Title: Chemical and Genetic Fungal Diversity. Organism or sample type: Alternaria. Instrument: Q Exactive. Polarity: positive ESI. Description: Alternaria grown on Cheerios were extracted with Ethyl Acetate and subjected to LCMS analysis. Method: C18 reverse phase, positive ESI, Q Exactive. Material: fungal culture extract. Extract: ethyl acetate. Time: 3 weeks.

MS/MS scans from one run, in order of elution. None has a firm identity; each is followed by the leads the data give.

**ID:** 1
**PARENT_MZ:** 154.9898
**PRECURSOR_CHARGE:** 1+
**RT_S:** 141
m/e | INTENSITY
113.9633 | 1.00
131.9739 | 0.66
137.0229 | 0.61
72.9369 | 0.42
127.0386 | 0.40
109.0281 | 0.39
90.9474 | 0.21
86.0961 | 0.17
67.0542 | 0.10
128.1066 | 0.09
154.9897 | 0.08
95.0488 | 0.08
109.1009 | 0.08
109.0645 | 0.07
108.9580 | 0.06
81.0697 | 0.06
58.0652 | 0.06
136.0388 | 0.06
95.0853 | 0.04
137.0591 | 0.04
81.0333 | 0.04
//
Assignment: Likely iron adduct ion: FeC4H7N2O+.

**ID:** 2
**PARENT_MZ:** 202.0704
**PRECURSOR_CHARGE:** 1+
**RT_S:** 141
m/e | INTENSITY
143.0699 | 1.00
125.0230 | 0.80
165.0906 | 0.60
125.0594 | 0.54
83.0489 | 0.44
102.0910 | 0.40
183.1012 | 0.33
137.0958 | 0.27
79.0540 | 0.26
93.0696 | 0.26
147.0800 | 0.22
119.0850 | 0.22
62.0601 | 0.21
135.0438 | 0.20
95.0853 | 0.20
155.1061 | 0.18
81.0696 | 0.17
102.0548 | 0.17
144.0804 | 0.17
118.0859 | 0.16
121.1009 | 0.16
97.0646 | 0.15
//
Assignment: Ion formula probably C8H12NO5+.
Peak formulas, by exact mass: m/z 143.0699 C7H11O3+ (CHNO2 lost); m/z 125.0594 C7H9O2+ (CH3NO3 lost); m/z 125.0230 C6H5O3+ (C2H7NO2 lost); m/z 97.0646 C6H9O+ (C2H3NO4 lost); m/z 95.0853 C7H11+ (CHNO5 lost); m/z 93.0696 C7H9+ (CH3NO5 lost); m/z 83.0489 C5H7O+ (C3H5NO4 lost); m/z 81.0696 C6H9+ (C2H3NO5 lost); m/z 79.0540 C6H7+ (C2H5NO5 lost)

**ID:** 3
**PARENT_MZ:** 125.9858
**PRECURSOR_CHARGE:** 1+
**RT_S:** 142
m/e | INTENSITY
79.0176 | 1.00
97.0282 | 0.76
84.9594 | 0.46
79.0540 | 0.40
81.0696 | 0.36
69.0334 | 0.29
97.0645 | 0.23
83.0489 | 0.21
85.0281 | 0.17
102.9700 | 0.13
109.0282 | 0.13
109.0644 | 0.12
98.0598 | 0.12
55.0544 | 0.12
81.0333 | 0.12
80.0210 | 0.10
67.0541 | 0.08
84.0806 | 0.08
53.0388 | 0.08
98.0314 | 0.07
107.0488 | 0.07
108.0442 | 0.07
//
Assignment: Fragments with one fitting formula: 79.0176 C5H3O+.

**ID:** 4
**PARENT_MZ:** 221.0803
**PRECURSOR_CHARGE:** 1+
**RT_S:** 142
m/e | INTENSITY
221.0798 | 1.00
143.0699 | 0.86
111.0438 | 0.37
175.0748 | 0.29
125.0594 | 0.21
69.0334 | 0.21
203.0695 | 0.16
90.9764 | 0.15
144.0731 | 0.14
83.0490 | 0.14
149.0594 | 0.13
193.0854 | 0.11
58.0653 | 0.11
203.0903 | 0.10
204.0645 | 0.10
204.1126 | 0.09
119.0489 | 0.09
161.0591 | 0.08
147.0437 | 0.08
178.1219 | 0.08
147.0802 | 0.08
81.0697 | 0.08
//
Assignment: The ion is C12H13O4+.
Peak formulas, by exact mass: m/z 221.0798 C12H13O4+ (precursor); m/z 203.0695 C12H11O3+ (H2O lost); m/z 193.0854 C11H13O3+ (CO lost); m/z 175.0748 C11H11O2+ (CH2O2 lost); m/z 161.0591 C10H9O2+ (C2H4O2 lost); m/z 149.0594 C9H9O2+ (C3H4O2 lost); m/z 147.0802 C10H11O+ (C2H2O3 lost); m/z 147.0437 C9H7O2+ (C3H6O2 lost); m/z 125.0594 C7H9O2+ (C5H4O2 lost); m/z 119.0489 C8H7O+ (C4H6O3 lost); m/z 111.0438 C6H7O2+ (C6H6O2 lost); m/z 83.0490 C5H7O+ (C7H6O3 lost); m/z 81.0697 C6H9+ (C6H4O4 lost); m/z 69.0334 C4H5O+ (C8H8O3 lost)

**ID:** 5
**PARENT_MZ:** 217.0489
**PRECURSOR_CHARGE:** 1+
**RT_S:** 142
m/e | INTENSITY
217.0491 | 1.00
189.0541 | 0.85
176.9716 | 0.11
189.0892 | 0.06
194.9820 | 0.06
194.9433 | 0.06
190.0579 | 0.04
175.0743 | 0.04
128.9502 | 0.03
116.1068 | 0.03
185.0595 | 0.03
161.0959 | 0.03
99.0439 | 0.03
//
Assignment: Ion formula probably C12H9O4+.
Peak formulas, by exact mass: m/z 217.0491 C12H9O4+ (precursor); m/z 189.0541 C11H9O3+ (CO lost)

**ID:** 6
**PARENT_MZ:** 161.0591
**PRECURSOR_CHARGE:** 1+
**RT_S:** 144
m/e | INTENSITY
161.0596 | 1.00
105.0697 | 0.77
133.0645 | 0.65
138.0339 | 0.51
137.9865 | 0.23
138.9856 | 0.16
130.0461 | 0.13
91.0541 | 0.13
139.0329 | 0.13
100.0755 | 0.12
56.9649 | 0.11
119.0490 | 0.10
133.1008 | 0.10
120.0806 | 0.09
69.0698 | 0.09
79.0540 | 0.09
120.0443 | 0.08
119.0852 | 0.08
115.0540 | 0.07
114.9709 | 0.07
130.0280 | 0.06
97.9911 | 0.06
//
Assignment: Neutral losses: CO to 133.0645, C2H2O to 119.0490. Fragments with one fitting formula: 115.0540 C9H7+, 105.0697 C8H9+, 100.0755 C5H10NO+, 91.0541 C7H7+, 79.0540 C6H7+, 69.0698 C5H9+. Commonly read as 91.0541 (benzyl or tropylium), though other structures fit.

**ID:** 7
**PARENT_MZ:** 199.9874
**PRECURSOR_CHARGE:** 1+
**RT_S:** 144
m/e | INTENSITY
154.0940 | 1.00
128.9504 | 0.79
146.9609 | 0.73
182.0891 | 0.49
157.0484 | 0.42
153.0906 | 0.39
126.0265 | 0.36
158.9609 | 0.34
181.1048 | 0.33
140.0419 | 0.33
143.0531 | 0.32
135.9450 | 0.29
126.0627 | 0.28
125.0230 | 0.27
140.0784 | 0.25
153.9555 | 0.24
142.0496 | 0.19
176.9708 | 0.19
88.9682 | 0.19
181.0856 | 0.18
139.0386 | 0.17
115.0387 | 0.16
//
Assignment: Likely iron adduct ion: FeC5H8N2O3+. A better scan would help confirm this.

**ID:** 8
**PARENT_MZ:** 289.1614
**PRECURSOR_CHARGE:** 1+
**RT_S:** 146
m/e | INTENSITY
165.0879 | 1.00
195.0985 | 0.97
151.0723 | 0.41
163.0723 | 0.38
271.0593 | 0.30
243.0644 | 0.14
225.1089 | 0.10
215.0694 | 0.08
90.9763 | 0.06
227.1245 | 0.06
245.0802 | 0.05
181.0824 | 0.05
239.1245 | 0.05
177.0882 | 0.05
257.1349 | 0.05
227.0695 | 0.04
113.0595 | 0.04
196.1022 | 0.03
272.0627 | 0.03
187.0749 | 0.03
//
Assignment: C10H21N6O4+; most likely C10H20N6O4 as [M+H]+. No structure assigned.

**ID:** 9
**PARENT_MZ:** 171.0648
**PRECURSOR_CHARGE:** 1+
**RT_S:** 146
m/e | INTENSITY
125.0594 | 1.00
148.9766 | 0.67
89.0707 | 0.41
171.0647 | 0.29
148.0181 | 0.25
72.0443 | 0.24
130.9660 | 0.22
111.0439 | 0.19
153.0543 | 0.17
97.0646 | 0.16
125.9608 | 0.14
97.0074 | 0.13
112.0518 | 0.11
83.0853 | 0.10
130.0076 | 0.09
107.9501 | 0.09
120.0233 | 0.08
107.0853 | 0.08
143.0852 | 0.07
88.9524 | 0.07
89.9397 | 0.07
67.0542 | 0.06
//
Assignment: C8H11O4+; most likely C8H10O4 as [M+H]+. No structure assigned.

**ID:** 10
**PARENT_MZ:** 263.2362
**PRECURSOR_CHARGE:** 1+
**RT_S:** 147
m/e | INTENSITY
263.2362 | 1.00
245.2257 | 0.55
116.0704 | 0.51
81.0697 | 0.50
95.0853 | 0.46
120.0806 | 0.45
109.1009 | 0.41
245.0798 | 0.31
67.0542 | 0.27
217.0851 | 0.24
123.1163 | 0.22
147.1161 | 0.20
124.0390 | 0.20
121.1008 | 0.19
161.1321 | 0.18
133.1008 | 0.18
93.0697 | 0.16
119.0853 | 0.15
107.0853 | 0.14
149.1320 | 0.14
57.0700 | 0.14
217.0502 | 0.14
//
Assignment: Neutral losses: H2O to 245.2257. Fragments with one fitting formula: 161.1321 C12H17+, 149.1320 C11H17+, 147.1161 C11H15+, 133.1008 C10H13+, 123.1163 C9H15+, 121.1008 C9H13+, 119.0853 C9H11+, 109.1009 C8H13+, 107.0853 C8H11+, 95.0853 C7H11+, 93.0697 C7H9+, 81.0697 C6H9+, 67.0542 C5H7+, 57.0700 C4H9+.

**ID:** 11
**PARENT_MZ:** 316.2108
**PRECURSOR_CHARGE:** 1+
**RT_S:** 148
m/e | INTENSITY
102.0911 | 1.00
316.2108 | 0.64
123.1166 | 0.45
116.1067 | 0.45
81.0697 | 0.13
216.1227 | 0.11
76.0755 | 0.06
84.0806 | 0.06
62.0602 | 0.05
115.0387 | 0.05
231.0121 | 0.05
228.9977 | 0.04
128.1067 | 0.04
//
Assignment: [M+H]+ of C16H29NO5; a weak lead is COC(=O)CCC(=O)OCCN1C(C)(C)CC(O)CC1(C)C or something close to it. Likely class: Fatty Acyls.
Peak formulas, by exact mass: m/z 316.2108 C16H30NO5+ (precursor); m/z 216.1227 C10H18NO4+ (C6H12O lost); m/z 123.1166 C9H15+ (C7H15NO5 lost); m/z 116.1067 C6H14NO+; m/z 115.0387 C5H7O3+; m/z 102.0911 C5H12NO+; m/z 84.0806 C5H10N+; m/z 81.0697 C6H9+; m/z 76.0755 C3H10NO+; m/z 62.0602 C2H8NO+
Structure candidates for C16H29NO5 [M+H]+, most likely first: COC(=O)CCC(=O)OCCN1C(C)(C)CC(O)CC1(C)C, p=0.21; C=C(CC(=O)OC)OOCCN1C(C)(C)CC(O)CC1(C)C, p=0.06; COC(=O)CCC(=O)OCCN1C(C)(C)CCC(O)C1(C)C, p=0.05; COC(=O)CCC(=O)OC1CC(C)(C)N(CCO)C(C)(C)C1 (in silico), p=0.03; not listed, p=0.65

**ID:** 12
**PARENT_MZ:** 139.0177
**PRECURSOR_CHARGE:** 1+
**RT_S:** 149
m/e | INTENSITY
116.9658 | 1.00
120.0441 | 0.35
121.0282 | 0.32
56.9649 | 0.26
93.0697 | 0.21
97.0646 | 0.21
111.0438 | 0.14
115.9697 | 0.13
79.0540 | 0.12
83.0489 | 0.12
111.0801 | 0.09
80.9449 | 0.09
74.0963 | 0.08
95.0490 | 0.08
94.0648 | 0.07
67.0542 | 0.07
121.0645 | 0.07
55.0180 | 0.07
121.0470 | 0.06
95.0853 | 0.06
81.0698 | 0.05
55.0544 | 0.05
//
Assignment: Fragments with one fitting formula: 55.0544 C4H7+.

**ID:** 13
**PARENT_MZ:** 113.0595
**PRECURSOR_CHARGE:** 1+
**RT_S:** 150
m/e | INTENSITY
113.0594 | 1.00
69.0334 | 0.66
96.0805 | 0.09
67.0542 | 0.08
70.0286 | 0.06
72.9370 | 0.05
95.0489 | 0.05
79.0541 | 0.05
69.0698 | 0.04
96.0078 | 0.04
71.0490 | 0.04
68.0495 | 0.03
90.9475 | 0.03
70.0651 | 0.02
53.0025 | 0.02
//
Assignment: Tentatively (Hydroxyethyl)methacrylate, C=C(C)C(=O)OCCO (C6H10O3, [M+H-H2O]+).
Peak formulas, by exact mass: m/z 113.0594 C6H9O2+ (precursor); m/z 95.0489 C6H7O+ (H2O lost); m/z 71.0490 C4H7O+ (C2H2O lost); m/z 69.0698 C5H9+ (CO2 lost); m/z 69.0334 C4H5O+ (C2H4O lost); m/z 67.0542 C5H7+ (CH2O2 lost)
Structure candidates for C6H10O3 [M+H-H2O]+, most likely first: (Hydroxyethyl)methacrylate, C=C(C)C(=O)OCCO, p=0.66; not listed, p=0.34

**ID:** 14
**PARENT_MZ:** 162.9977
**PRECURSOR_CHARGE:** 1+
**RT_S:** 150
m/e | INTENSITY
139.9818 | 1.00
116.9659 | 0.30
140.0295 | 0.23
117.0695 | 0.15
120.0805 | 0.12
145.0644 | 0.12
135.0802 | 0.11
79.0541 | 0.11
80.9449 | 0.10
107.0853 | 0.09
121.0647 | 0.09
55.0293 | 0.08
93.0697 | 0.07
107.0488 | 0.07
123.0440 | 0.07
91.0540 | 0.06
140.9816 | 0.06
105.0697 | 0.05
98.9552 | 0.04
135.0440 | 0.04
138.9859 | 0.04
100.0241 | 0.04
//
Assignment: Reads as inorganic or metal-containing ion. A better scan would help confirm this.

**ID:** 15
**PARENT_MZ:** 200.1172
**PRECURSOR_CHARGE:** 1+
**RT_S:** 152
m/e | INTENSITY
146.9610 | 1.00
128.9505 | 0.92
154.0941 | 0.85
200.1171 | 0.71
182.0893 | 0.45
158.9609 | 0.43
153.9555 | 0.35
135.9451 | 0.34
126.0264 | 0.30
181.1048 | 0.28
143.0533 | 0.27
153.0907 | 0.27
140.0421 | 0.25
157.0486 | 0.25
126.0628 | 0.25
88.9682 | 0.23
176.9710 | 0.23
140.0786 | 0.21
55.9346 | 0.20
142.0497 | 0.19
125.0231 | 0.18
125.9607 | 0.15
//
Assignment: Fragments with one fitting formula: 153.0907 C9H13O2+, 142.0497 C6H8NO3+.

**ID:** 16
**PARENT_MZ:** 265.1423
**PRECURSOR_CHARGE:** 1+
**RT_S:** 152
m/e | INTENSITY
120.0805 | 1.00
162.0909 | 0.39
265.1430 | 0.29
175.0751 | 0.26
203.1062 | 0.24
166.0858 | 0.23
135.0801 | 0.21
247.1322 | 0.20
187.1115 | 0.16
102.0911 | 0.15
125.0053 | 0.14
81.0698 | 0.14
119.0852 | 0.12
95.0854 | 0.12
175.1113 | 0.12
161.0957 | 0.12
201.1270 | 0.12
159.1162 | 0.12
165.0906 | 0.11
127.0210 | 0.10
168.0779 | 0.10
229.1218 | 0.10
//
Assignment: Neutral losses: H2O to 247.1322, 2 H2O to 229.1218, CH2O2 + H2O to 201.1270, C6H10O4 to 119.0852. Fragments with one fitting formula: 159.1162 C12H15+, 135.0801 C9H11O+, 120.0805 C8H10N+, 119.0852 C9H11+, 102.0911 C5H12NO+, 95.0854 C7H11+, 81.0698 C6H9+. Commonly read as 120.0805 (phenylalanine immonium), though other structures fit.

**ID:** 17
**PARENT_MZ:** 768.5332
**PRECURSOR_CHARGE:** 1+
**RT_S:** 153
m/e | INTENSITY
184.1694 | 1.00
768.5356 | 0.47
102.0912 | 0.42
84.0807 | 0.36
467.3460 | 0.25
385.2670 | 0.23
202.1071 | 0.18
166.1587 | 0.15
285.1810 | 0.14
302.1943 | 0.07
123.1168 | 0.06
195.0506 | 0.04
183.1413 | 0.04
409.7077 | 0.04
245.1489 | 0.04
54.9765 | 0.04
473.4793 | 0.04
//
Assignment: Fragments with one fitting formula: 166.1587 C11H20N+, 123.1168 C9H15+, 102.0912 C5H12NO+, 84.0807 C5H10N+. Commonly read as 84.0807 (lysine or pipecolate immonium), though other structures fit.

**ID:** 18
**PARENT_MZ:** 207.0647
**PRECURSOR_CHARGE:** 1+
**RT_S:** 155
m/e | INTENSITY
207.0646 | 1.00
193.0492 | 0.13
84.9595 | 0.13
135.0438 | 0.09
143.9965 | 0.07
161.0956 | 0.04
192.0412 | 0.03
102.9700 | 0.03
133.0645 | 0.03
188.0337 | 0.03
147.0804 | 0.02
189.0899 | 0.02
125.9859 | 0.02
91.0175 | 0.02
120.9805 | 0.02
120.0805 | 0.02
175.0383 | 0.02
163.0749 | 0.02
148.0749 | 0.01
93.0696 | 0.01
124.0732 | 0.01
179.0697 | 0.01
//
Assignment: Neutral losses: CO to 179.0697, CH4O to 175.0383, CO2 to 163.0749, C2H2O3 to 133.0645. Fragments with one fitting formula: 93.0696 C7H9+.

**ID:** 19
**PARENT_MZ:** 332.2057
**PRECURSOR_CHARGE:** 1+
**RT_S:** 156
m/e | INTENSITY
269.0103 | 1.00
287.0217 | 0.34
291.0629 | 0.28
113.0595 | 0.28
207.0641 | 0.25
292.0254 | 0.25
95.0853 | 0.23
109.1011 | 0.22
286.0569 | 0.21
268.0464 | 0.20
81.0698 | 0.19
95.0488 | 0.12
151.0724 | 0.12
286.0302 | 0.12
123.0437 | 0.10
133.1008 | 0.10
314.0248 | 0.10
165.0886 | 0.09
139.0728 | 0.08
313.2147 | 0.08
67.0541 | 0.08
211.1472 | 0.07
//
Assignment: Ion formula probably C16H30NO6+. A better scan would help confirm this. Much of the strong signal is not assigned to this ion.

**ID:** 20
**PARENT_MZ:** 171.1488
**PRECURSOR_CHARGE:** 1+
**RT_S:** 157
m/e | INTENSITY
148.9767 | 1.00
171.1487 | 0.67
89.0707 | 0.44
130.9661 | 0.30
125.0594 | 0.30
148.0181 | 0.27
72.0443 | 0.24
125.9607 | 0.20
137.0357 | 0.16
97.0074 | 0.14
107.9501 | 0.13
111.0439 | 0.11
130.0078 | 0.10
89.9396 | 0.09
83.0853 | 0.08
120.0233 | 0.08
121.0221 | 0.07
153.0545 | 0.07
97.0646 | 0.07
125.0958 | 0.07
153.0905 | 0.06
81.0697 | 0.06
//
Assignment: The ion is C9H19N2O+. A better scan would help confirm this. Much of the strong signal is not assigned to this ion.

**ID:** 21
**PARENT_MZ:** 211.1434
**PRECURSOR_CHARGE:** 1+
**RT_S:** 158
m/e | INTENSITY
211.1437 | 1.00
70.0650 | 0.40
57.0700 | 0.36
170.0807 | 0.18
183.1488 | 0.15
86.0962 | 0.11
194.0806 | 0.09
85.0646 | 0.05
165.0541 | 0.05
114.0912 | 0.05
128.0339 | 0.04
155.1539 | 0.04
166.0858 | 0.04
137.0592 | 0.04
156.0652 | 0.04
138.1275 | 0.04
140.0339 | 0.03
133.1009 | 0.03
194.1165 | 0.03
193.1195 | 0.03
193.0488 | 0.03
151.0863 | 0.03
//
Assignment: [M+H]+ of C11H18N2O2; a weak lead is Cyclo(proline-leucine), CC(C)CC1NC(=O)C2CCCN2C1=O or something close to it.
Peak formulas, by exact mass: m/z 211.1437 C11H19N2O2+ (precursor); m/z 194.1165 C11H16NO2+ (NH3 lost); m/z 183.1488 C10H19N2O+ (CO lost); m/z 166.0858 C9H12NO2+ (C2H7N lost); m/z 155.1539 C9H19N2+ (C2O2 lost); m/z 151.0863 C8H11N2O+ (C3H8O lost); m/z 138.1275 C9H16N+ (C2H3NO2 lost); m/z 137.0592 C8H9O2+ (C3H10N2 lost); m/z 133.1009 C10H13+ (CH6N2O2 lost); m/z 114.0912 C6H12NO+ (C5H7NO lost); m/z 86.0962 C5H12N+ (C6H7NO2 lost); m/z 85.0646 C5H9O+ (C6H10N2O lost); m/z 70.0650 C4H8N+ (C7H11NO2 lost); m/z 57.0700 C4H9+ (C7H10N2O2 lost)
Structure candidates for C11H18N2O2 [M+H]+, most likely first: Cyclo(proline-leucine), CC(C)CC1NC(=O)C2CCCN2C1=O, p=0.38; not listed, p=0.62

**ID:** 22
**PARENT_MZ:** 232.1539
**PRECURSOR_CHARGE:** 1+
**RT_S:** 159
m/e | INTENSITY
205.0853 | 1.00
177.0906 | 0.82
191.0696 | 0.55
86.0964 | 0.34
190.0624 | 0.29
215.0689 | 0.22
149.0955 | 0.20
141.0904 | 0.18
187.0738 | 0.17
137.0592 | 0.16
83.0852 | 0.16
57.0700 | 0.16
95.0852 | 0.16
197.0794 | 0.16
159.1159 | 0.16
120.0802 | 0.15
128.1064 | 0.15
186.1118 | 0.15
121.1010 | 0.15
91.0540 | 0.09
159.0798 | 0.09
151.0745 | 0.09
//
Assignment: Ion formula probably C11H22NO4+. A better scan would help confirm this. Much of the strong signal is not assigned to this ion.
